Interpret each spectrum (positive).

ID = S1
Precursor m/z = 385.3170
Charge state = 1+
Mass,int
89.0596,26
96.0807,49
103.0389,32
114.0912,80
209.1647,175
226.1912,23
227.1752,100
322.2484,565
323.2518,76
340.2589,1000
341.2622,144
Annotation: Losses from the precursor: C2H7N to 340.2589. Ranked ion formulas (unconfirmed): C20H41N4O3+ (score 0.71, explains 81%). Top candidate: [M+H]+ of C20H40N4O3. If C20H41N4O3+: fragment formulas: 340.2589 C18H34N3O3+, 322.2484 C18H32N3O2+, 227.1752 C12H23N2O2+, 209.1647 C12H21N2O+, 114.0912 C6H12NO+, 96.0807 C6H10N+. Retention time: 2.7 min.

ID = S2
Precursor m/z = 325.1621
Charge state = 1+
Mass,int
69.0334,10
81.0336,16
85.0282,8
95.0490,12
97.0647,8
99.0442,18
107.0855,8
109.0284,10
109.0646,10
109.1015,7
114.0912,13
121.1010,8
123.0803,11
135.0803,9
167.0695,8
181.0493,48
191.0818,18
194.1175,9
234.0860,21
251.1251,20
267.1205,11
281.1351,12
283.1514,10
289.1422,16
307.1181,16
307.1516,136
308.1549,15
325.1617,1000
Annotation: C15H26NaO6+; most likely C15H26O6 as [M+Na]+. No structure assigned. Retention time: 2.7 min.
Peak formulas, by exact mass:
  m/z 69.0334 C4H5O+
  m/z 81.0336 C5H5O+
  m/z 85.0282 C4H5O2+
  m/z 95.0490 C6H7O+
  m/z 97.0647 C6H9O+
  m/z 99.0442 C5H7O2+
  m/z 107.0855 C8H11+
  m/z 109.0284 C6H5O2+
  m/z 109.0646 C7H9O+
  m/z 109.1015 C8H13+
  m/z 121.1010 C9H13+
  m/z 123.0803 C8H11O+
  m/z 135.0803 C9H11O+
  m/z 167.0695 C9H11O3+
  m/z 251.1251 C12H20NaO4+
  m/z 267.1205 C12H20NaO5+
  m/z 281.1351 C13H22NaO5+
  m/z 283.1514 C13H24NaO5+
  m/z 307.1516 C15H24NaO5+
  m/z 325.1617 C15H26NaO6+ (precursor)

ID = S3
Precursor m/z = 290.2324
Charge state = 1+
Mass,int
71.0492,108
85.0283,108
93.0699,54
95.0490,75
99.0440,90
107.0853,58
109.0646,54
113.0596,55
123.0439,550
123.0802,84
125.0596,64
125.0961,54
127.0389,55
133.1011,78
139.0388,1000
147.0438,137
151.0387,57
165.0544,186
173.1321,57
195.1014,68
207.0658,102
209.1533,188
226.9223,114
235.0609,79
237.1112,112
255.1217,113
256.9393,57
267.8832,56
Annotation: Fragments with one fitting formula: 85.0283 C4H5O2+, 71.0492 C4H7O+. Retention time: 2.7 min.

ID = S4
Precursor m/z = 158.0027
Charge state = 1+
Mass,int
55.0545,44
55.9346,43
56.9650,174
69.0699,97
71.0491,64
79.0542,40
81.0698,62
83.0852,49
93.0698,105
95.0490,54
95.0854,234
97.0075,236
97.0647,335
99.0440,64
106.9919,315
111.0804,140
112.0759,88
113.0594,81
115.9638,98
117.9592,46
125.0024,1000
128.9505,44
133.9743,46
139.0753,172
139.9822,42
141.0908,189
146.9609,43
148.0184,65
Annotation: Not annotated. Retention time: 2.7 min.

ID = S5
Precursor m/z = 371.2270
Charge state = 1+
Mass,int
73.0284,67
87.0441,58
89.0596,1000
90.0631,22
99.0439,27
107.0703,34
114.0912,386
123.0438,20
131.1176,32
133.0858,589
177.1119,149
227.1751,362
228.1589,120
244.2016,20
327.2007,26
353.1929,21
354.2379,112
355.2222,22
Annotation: Tentative composition C16H35O9+. May be an in-source fragment. Retention time: 2.7 min.
Peak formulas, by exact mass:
  m/z 73.0284 C3H5O2+
  m/z 87.0441 C4H7O2+
  m/z 89.0596 C4H9O2+
  m/z 133.0858 C6H13O3+
  m/z 177.1119 C8H17O4+

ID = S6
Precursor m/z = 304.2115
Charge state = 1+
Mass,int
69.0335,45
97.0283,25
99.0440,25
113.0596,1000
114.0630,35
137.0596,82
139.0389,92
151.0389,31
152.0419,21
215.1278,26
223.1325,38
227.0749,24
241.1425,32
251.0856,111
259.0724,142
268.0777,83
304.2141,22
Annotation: C15H30NO5+; most likely C15H26O5 as [M+NH4]+. No structure assigned. Retention time: 2.7 min.
Peak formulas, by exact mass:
  m/z 69.0335 C4H5O+
  m/z 113.0596 C6H9O2+
  m/z 137.0596 C8H9O2+
  m/z 139.0389 C7H7O3+
  m/z 304.2141 C15H30NO5+ (precursor)

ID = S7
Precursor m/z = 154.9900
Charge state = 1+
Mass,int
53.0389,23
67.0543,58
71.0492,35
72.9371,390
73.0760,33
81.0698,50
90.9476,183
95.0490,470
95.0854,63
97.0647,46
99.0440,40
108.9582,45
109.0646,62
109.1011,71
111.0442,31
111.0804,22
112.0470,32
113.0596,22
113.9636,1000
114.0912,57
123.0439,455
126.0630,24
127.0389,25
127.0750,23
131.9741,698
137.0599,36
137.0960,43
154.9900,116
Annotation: Likely iron adduct ion: FeC4H7N2O+. Retention time: 2.7 min.

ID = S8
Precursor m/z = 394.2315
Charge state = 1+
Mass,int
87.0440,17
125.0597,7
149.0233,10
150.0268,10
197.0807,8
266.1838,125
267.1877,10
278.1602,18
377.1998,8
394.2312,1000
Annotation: Tentative composition C18H33N3NaO5+. Retention time: 2.7 min.
Peak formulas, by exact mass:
  m/z 87.0440 C4H7O2+
  m/z 125.0597 C7H9O2+
  m/z 149.0233 C8H5O3+
  m/z 150.0268 C4H5N3NaO2+
  m/z 197.0807 C10H13O4+
  m/z 266.1838 C12H25N3NaO2+
  m/z 394.2312 C18H33N3NaO5+ (precursor)

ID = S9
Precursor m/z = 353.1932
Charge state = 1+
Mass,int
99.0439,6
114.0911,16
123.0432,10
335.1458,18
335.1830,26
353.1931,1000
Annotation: Tentative composition C17H30NaO6+. A better scan would help confirm this. Retention time: 2.8 min.
Peak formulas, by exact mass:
  m/z 99.0439 C5H7O2+
  m/z 123.0432 C7H7O2+
  m/z 335.1830 C17H28NaO5+
  m/z 353.1931 C17H30NaO6+ (precursor)

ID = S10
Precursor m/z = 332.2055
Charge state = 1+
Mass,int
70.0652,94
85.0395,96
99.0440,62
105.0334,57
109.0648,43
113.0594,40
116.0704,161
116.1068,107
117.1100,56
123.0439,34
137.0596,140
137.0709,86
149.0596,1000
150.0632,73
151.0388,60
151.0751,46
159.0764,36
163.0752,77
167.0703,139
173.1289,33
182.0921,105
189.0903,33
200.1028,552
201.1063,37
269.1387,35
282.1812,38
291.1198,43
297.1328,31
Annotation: Tentative composition C16H30NO6+. A better scan would help confirm this. Retention time: 2.8 min.
Peak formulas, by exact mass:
  m/z 99.0440 C5H7O2+
  m/z 105.0334 C7H5O+
  m/z 109.0648 C7H9O+
  m/z 113.0594 C6H9O2+
  m/z 137.0596 C8H9O2+
  m/z 149.0596 C9H9O2+
  m/z 151.0388 C8H7O3+
  m/z 151.0751 C9H11O2+
  m/z 163.0752 C10H11O2+
  m/z 167.0703 C9H11O3+

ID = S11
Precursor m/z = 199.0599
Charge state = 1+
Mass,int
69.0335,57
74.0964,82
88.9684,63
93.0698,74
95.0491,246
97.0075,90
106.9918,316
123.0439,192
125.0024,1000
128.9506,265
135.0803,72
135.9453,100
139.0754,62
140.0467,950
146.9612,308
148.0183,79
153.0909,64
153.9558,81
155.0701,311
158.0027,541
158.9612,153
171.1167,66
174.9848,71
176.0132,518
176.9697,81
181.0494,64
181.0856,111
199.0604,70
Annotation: C9H11O5+; most likely C9H10O5 as [M+H]+. No structure assigned. Retention time: 2.8 min.

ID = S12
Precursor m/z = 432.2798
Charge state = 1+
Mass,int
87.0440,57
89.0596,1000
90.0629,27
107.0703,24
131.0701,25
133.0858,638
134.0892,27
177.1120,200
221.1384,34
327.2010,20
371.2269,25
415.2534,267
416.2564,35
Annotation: [M+NH4]+ of C18H38O10, probably Nonaethylene glycol, OCCOCCOCCOCCOCCOCCOCCOCCOCCO. Retention time: 2.8 min.
Peak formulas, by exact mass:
  m/z 87.0440 C4H7O2+
  m/z 89.0596 C4H9O2+ (*CCOCCO)
  m/z 133.0858 C6H13O3+ (*CCOCCOCCO)
  m/z 177.1120 C8H17O4+ (*CCOCCOCCOCCO)
  m/z 415.2534 C18H39O10+
Candidates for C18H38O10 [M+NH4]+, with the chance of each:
  88% Nonaethylene glycol, OCCOCCOCCOCCOCCOCCOCCOCCOCCO
  12% not listed

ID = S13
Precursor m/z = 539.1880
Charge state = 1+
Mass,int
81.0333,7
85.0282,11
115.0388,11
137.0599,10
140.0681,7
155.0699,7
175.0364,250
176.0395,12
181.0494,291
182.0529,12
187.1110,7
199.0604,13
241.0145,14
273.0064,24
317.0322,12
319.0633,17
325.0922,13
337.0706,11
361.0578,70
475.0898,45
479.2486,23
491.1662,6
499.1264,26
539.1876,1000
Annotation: Tentative composition C27H32NaO10+. Retention time: 2.8 min.
Peak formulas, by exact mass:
  m/z 175.0364 C8H8NaO3+
  m/z 181.0494 C9H9O4+
  m/z 199.0604 C9H11O5+
  m/z 319.0633 C10H16NaO10+
  m/z 325.0922 C15H17O8+
  m/z 539.1876 C27H32NaO10+ (precursor)
Candidates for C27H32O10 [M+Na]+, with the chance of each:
  31% COc1cc(C(O)C(CO)Oc2ccc(C(O)C(CO)c3ccc(O)c(OC)c3)cc2OC)ccc1O
  69% not listed

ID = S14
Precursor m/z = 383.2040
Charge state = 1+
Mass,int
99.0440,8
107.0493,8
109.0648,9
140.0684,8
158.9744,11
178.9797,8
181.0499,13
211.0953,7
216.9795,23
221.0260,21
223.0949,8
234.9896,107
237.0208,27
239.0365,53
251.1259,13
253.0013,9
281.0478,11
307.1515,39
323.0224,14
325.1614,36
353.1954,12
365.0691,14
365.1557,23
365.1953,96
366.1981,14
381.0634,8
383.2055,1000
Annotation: C18H32NaO7+; most likely C18H32O7 as [M+Na]+. No structure assigned. Retention time: 2.8 min.

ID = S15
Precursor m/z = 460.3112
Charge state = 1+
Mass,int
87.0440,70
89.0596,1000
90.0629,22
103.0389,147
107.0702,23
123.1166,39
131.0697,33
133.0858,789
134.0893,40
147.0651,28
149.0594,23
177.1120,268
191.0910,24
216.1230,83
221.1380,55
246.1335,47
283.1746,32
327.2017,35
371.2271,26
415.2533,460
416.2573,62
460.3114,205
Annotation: Tentatively PEG-10EO, CCOCCOCCOCCOCCOCCOCCOCCOCCOCCO (C20H42O10, [M+NH4]+). Retention time: 2.8 min.
Peak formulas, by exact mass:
  m/z 87.0440 C4H7O2+
  m/z 89.0596 C4H9O2+
  m/z 103.0389 C4H7O3+
  m/z 133.0858 C6H13O3+
  m/z 177.1120 C8H17O4+
  m/z 216.1230 C10H18NO4+
  m/z 221.1380 C10H21O5+
  m/z 246.1335 C11H20NO5+
  m/z 415.2533 C18H39O10+
  m/z 460.3114 C20H46NO10+ (precursor)
Candidates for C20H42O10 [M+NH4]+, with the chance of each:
  54% PEG-10EO, CCOCCOCCOCCOCCOCCOCCOCCOCCOCCO
  46% not listed

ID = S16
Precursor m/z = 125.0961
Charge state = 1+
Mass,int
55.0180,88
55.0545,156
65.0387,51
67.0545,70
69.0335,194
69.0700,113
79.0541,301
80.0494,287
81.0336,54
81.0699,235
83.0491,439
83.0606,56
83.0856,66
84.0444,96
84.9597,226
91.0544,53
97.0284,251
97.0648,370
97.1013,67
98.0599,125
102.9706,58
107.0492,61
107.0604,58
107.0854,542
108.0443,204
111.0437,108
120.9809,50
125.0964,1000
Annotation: C8H13O+; most likely C8H12O as [M+H]+. No structure assigned. Retention time: 2.8 min.
Peak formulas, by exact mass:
  m/z 55.0180 C3H3O+
  m/z 55.0545 C4H7+
  m/z 65.0387 C5H5+
  m/z 67.0545 C5H7+
  m/z 69.0335 C4H5O+
  m/z 69.0700 C5H9+
  m/z 79.0541 C6H7+
  m/z 81.0336 C5H5O+
  m/z 81.0699 C6H9+
  m/z 83.0491 C5H7O+
  m/z 83.0856 C6H11+
  m/z 91.0544 C7H7+
  m/z 97.0648 C6H9O+
  m/z 97.1013 C7H13+
  m/z 107.0854 C8H11+
  m/z 125.0964 C8H13O+ (precursor)

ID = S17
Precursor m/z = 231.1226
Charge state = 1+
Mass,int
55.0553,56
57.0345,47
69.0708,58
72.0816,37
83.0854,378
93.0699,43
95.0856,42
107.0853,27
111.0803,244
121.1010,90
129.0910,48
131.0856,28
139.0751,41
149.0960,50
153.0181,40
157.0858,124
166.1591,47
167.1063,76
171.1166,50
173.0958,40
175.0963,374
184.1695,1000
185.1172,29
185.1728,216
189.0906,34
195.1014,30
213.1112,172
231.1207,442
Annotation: C11H19O5+; most likely C11H18O5 as [M+H]+. No structure assigned. Retention time: 2.8 min.
Peak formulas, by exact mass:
  m/z 69.0708 C5H9+
  m/z 83.0854 C6H11+
  m/z 93.0699 C7H9+
  m/z 95.0856 C7H11+
  m/z 111.0803 C7H11O+
  m/z 121.1010 C9H13+
  m/z 129.0910 C7H13O2+
  m/z 139.0751 C8H11O2+
  m/z 149.0960 C10H13O+
  m/z 157.0858 C8H13O3+
  m/z 167.1063 C10H15O2+
  m/z 175.0963 C8H15O4+
  m/z 213.1112 C11H17O4+
  m/z 231.1207 C11H19O5+ (precursor)
Candidates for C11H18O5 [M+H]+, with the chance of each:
  23% 8-(oxiran-2-ylmethoxy)-8-oxooctanoic acid, O=C(O)CCCCCCC(=O)OCC1CO1
  77% not listed

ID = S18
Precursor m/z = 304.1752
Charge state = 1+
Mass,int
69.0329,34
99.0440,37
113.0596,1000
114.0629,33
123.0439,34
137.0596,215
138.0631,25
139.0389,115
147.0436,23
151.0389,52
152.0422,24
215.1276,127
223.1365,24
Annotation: [M+NH4]+ of C14H22O6, probably C=C(C)C(=O)OCCOCCOCCOC(=O)C(=C)C. Class: Carboxylic acids and derivatives. Retention time: 2.9 min.
Peak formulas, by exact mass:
  m/z 113.0596 C6H9O2+ (*CCOC(=O)C(=C)C)
  m/z 137.0596 C8H9O2+
  m/z 139.0389 C7H7O3+
  m/z 151.0389 C8H7O3+
  m/z 215.1276 C11H19O4+
Candidates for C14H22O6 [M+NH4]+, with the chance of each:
  73% C=C(C)C(=O)OCCOCCOCCOC(=O)C(=C)C
  27% not listed

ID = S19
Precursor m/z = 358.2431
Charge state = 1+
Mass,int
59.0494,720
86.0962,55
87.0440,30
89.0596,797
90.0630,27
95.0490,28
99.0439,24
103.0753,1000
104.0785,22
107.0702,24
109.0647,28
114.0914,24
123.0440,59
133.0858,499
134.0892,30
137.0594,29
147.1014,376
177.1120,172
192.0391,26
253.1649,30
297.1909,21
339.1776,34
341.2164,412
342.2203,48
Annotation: [M+NH4]+ of C15H32O8, probably COCCOCCOCCOCCOCCOCCOCCO. Retention time: 2.9 min.
Peak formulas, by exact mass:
  m/z 59.0494 C3H7O+
  m/z 89.0596 C4H9O2+
  m/z 103.0753 C5H11O2+ (*CCOCCOC)
  m/z 123.0440 C7H7O2+
  m/z 133.0858 C6H13O3+
  m/z 147.1014 C7H15O3+ (*CCOCCOCCOC)
  m/z 177.1120 C8H17O4+
  m/z 341.2164 C15H33O8+
Candidates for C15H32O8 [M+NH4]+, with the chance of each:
  74% COCCOCCOCCOCCOCCOCCOCCO
  26% not listed

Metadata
Source given for the study: built environment
Instrument: Q Exactive
Study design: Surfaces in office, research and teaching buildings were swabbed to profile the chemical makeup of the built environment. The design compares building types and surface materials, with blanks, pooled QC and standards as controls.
Material: linoleum surface swab
Surface location: floor_addIfOfficeOrLab
Setting: office building
Extract: 50% ethanol
Method: C18 positive ESI Q Exactive Plus
Title: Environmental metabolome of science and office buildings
Tags: built environment
